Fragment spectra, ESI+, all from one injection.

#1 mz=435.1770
371.1243[100][C19H19N2O6+ (loss of C2H8O2)] 311.1025[87] 339.0982[75][C18H15N2O5+ (loss of C3H12O3)]
403.1505[67][C20H23N2O7+ (loss of CH4O)] 136.0758[55][C8H10NO+] 259.1078[49][C14H15N2O3+]
343.1295[45][C18H19N2O5+ (loss of C3H8O3)] 315.1340[33][C17H19N2O4+] 283.1077[22][C16H15N2O3+]
280.0842[16] 287.1027[15][C15H15N2O4+] 265.0970[14]
353.1134[14][C19H17N2O5+ (loss of C2H10O3)] 325.1183[13][C18H17N2O4+] 255.1129[13][C15H15N2O2+]
321.0869[12][C18H13N2O4+] 287.1388[12][C16H19N2O3+] 108.0809[11][C7H10N+]
385.1404[11][C20H21N2O6+ (loss of CH6O2)] 293.0923[11] 256.0838[9]
259.1436[8][C15H19N2O2+] 237.1028[7][C15H13N2O+] 241.0974[7][C14H13N2O2+]
357.1082[7][C18H17N2O6+ (loss of C3H10O2)] 164.0709[7][C9H10NO2+] 297.1236[6][C17H17N2O3+]
269.0922[6][C15H13N2O3+]
Identity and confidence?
C21H27N2O8+; most likely C21H26N2O8 as [M+H]+. No structure assigned. It comes off at 179 s.

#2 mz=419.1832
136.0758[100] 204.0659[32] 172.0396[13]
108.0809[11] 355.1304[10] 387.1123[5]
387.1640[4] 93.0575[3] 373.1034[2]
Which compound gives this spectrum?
Low-mass fragments fit 136.0758 C8H10NO+, 108.0809 C7H10N+. Formula: undetermined. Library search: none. It comes off at 182 s.

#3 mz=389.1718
204.0659[100][C11H10NO3+] 172.0395[24][C10H6NO2+] 357.1452[14][C19H21N2O5+ (loss of CH4O)]
166.0864[3]
Identity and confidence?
C20H25N2O6+; most likely C20H24N2O6 as [M+H]+. No structure assigned. It comes off at 182 s.

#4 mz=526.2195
325.1187[100][C18H17N2O4+] 166.0865[41][C9H12NO2+] 494.1926[34][C26H28N3O7+ (loss of CH4O)]
190.0496[24][C10H8NO3+] 204.0656[24][C11H10NO3+] 343.1281[23][C18H19N2O5+]
329.1138[18][C17H17N2O5+] 124.0759[18][C7H10NO+] 297.1237[18][C17H17N2O3+]
341.1133[18][C18H17N2O5+] 138.0916[13][C8H12NO+] 476.1822[8][C26H26N3O6+ (loss of CH6O2)]
136.0758[7][C8H10NO+] 323.1030[6][C18H15N2O4+] 120.0810[4][C8H10N+]
163.0396[4][C9H7O3+] 96.0810[4][C6H10N+] 110.0967[4]
174.0551[4] 279.1136[4] 160.0401[4]
168.0662[4] 452.1828[3] 152.0708[3]
508.2108[3] 299.1025[3] 206.0824[3]
287.1008[3]
Identity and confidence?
C27H32N3O8+; most likely C27H31N3O8 as [M+H]+. No structure assigned. It comes off at 168 s.

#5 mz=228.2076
183.1490[100][C10H19N2O+ (loss of C2H7N)] 149.0598[62] 156.1389[58][C9H18NO+ (loss of C3H8N2)]
196.0967[24] 193.8290[13] 89.9894[12]
196.7705[12] 133.8489[12] 130.0976[11][C5H12N3O+ (loss of C7H14)]
96.0757[11] 157.0482[11] 82.9541[10]
Annotation?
C12H26N3O+; most likely C12H25N3O as [M+H]+. No structure assigned. A better scan would help confirm this. It comes off at 173 s.

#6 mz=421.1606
357.1085[100][C18H17N2O6+ (loss of C2H8O2)] 166.0865[93][C9H12NO2+] 305.1132[79][C15H17N2O5+]
287.1024[78][C15H15N2O4+] 136.0758[37][C8H10NO+] 138.0914[35][C8H12NO+]
329.1134[25][C17H17N2O5+ (loss of C3H8O3)] 259.1071[17][C14H15N2O3+] 154.0497[14][C7H8NO3+]
120.0806[12][C8H10N+] 241.0979[11][C14H13N2O2+] 110.0963[10][C7H12N+]
339.0991[10][C18H15N2O5+ (loss of C2H10O3)] 371.1253[10][C19H19N2O6+ (loss of CH6O2)] 269.0916[10][C15H13N2O3+]
277.1192[10][C14H17N2O4+] 164.0709[8][C9H10NO2+] 389.1357[8][C19H21N2O7+ (loss of CH4O)]
96.0810[7][C6H10N+] 325.1192[7][C18H17N2O4+ (loss of C2H8O4)] 353.1115[6]
403.1498[5][C20H23N2O7+ (loss of H2O)] 357.1436[4][C19H21N2O5+ (loss of CH2O2 + H2O)] 108.0810[3]
94.0654[3] 311.1036[3] 421.1605[3][precursor]
375.1179[3]
What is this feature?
C20H25N2O8+; most likely C20H24N2O8 as [M+H]+. No structure assigned. It comes off at 168 s.

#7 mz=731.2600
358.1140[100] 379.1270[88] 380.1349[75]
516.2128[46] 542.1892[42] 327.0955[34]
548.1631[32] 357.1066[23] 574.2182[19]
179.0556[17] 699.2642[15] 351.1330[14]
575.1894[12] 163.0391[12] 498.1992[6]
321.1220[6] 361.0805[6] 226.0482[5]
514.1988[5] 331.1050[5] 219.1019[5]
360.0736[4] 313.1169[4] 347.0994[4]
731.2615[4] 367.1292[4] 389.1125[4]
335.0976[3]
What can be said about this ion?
Formula: undetermined. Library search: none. It comes off at 178 s.

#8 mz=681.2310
163.0392[100][C9H7O3+] 204.0658[80][C11H10NO3+] 357.1453[19][C19H21N2O5+]
166.0867[16][C9H12NO2+] 172.0394[14][C10H6NO2+] 145.0291[11][C9H5O2+]
146.0603[8][C9H8NO+] 177.0552[7][C10H9O3+] 319.1299[7][C16H19N2O5+]
325.1186[6][C18H17N2O4+] 135.0444[6][C8H7O2+] 138.0915[5][C8H12NO+]
216.1105[5] 215.1074[5][C14H15O2+] 136.0760[5][C8H10NO+]
190.0503[5][C10H8NO3+] 301.1183[5][C16H17N2O4+] 173.0969[5][C12H13O+]
145.1012[3] 122.0599[3] 205.1231[2]
What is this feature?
Best ion formula, uncertain: C34H37N2O13+. It comes off at 175 s.

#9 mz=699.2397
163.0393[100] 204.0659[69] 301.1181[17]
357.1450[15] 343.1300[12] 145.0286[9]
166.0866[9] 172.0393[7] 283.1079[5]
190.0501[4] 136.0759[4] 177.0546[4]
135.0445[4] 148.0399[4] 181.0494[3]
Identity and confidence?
Low-mass fragments fit 166.0866 C9H12NO2+. Formula candidates: C34H39N2O14+ 0.16. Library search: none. It comes off at 175 s.

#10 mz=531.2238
147.0443[100][C9H7O2+] 177.0550[45][C10H9O3+] 163.0392[19][C9H7O3+]
193.1223[16][C12H17O2+] 207.0660[8][C11H11O4+] 291.0848[8]
145.0292[7][C9H5O2+] 119.0498[6][C8H7O+] 175.0394[4]
165.0549[4] 91.0544[3] 109.0650[3]
309.0980[3] 109.0286[2] 149.0962[2]
Annotation?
Best ion formula, uncertain: C28H35O10+. It comes off at 173 s.

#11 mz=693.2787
319.1292[100][C16H19N2O5+] 301.1183[89][C16H17N2O4+] 259.1079[45][C14H15N2O3+]
204.0659[19][C11H10NO3+] 337.1398[12][C16H21N2O6+] 325.1187[7][C18H17N2O4+]
273.1237[6][C15H17N2O3+] 255.1133[5][C15H15N2O2+] 166.0867[4][C9H12NO2+]
504.1781[4][C27H26N3O7+] 146.0602[4] 172.0396[3]
283.1076[3] 371.1250[3] 256.0969[3]
122.0602[3] 138.0915[2] 190.0502[2]
Identity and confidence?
C35H41N4O11+; most likely C35H40N4O11 as [M+H]+. No structure assigned. It comes off at 169 s.

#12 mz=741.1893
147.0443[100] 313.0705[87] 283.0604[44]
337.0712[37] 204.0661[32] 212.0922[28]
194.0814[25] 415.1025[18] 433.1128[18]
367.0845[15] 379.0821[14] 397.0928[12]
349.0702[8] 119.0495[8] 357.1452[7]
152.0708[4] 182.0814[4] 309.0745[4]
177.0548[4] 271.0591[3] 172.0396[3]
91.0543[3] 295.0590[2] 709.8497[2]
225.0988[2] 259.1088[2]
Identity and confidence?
Formula candidates: C33H33N4O16+ 0.23. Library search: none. It comes off at 167 s.

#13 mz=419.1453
387.1190[100][C19H19N2O7+ (loss of CH4O)] 405.1296[74][C19H21N2O8+ (loss of CH2)] 327.0980[63][C17H15N2O5+ (loss of C3H8O3)]
299.1026[47][C16H15N2O4+] 355.0927[22][C18H15N2O6+ (loss of C2H8O2)] 271.1073[21][C15H15N2O3+]
369.1073[17][C19H17N2O6+ (loss of CH6O2)] 166.0867[14][C9H12NO2+] 295.0722[14]
313.0822[13][C16H13N2O5+] 312.0747[12][C16H12N2O5+•] 239.0818[10][C14H11N2O2+]
281.0930[9][C16H13N2O3+] 267.0771[8][C15H11N2O3+] 135.1170[7][C10H15+]
337.0830[7][C18H13N2O5+ (loss of C2H10O3)] 309.0869[7][C17H13N2O4+] 285.0868[4][C15H13N2O4+]
158.0601[4][C10H8NO+] 138.0917[4][C8H12NO+] 257.0931[4][C14H13N2O3+]
345.1085[4] 253.0971[4] 222.0780[3]
328.1036[3] 311.1062[3] 119.0859[3]
211.0873[3]
What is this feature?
Best ion formula, uncertain: C20H23N2O8+. It comes off at 178 s.

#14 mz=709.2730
204.0658[100][C11H10NO3+] 172.0395[17][C10H6NO2+] 325.1185[13][C18H17N2O4+]
318.1213[9] 357.1451[8][C19H21N2O5+] 300.1104[7]
272.1157[4] 287.1027[3] 230.1052[3]
258.1001[3] 343.1294[3] 271.1078[3]
166.0865[3] 190.0500[3] 136.0758[2]
124.0758[2]
Annotation?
Best ion formula, uncertain: C35H41N4O12+. It comes off at 176 s.
Possible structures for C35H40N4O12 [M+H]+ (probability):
  COC(=O)C1C(=O)c2c([nH]c(Cc3[nH]c(C=O)c(C)c3CCO)c2C)C1c1[nH]c(CC2NC(=O)C(C(O)CO)=C2C(=O)O)c(C)c1CCC(=O)O (in silico), p=0.12
  something else, p=0.88

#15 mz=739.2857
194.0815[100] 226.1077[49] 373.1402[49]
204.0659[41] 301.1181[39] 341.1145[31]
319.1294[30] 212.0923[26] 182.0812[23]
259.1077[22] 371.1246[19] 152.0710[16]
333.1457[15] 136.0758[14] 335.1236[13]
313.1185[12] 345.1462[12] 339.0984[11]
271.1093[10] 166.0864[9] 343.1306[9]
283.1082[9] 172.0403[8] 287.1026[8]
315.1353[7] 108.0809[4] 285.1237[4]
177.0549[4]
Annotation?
Low-mass fragments fit 152.0710 C8H10NO2+, 136.0758 C8H10NO+. Formula: undetermined. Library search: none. It comes off at 171 s.

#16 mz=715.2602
380.1353[100][C18H22NO8+] 341.1118[75][C16H18N2NaO5+] 359.1216[69][C16H20N2NaO6+]
163.0390[12][C9H7O3+] 327.0972[10][C17H15N2O5+] 179.0555[10][C6H11O6+]
715.2582[9][precursor] 321.1204[8] 358.1143[7][C15H20NO9+]
361.0785[7][C15H13N4O7+] 384.2062[7] 453.2469[7]
308.1503[6][C16H22NO5+]
What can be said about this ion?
Best ion formula, uncertain: C35H40N4NaO11+. It comes off at 167 s.

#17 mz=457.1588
425.1324[100][C20H22N2NaO7+ (loss of CH4O)] 393.1064[91] 361.0804[20]
365.1134[9][C20H17N2O5+ (loss of CH9NaO3)] 397.1377[9][C19H22N2NaO6+ (loss of C2H4O2)] 375.0959[8]
411.1176[7][C19H20N2NaO7+ (loss of C2H6O)] 457.1571[6][precursor] 163.0392[4]
209.1548[3] 333.0811[3] 347.0989[3]
321.1213[3] 349.1147[2] 191.1428[2]
369.1411[2] 442.2014[2]
What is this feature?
C21H26N2NaO8+; most likely C21H26N2O8 as [M+Na]+. No structure assigned. Another ion of the same compound would help confirm this. It comes off at 180 s.

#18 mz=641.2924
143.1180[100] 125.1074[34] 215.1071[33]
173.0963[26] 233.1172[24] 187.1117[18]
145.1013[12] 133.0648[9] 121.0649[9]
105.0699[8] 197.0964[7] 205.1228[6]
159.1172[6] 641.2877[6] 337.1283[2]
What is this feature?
Low-mass fragments fit 159.1172 C12H15+, 145.1013 C11H13+, 143.1180 C7H15N2O+, 125.1074 C7H13N2+, 121.0649 C8H9O+, 105.0699 C8H9+. Formula candidates: C30H45N2O13+ 0.47. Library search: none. It comes off at 183 s.

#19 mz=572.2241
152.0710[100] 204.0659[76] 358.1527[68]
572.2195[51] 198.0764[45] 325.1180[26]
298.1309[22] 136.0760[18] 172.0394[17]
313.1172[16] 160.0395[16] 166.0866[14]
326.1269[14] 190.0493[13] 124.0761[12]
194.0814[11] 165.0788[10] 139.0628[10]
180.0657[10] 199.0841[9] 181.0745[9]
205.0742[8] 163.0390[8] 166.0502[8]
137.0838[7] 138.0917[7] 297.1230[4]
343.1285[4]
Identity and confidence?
Low-mass fragments fit 166.0866 C9H12NO2+, 152.0710 C8H10NO2+, 138.0917 C8H12NO+, 136.0760 C8H10NO+, 124.0761 C7H10NO+. Formula: undetermined. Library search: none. It comes off at 178 s.

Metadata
Species: Cucumis melo (melon)
Instrument: Q Exactive
Material: leaves
Treatment: Bacillus subtilis triple mutant alone
Time: 5 days
Project: bacterized leaves
Tags: Leaves changes after bacterization
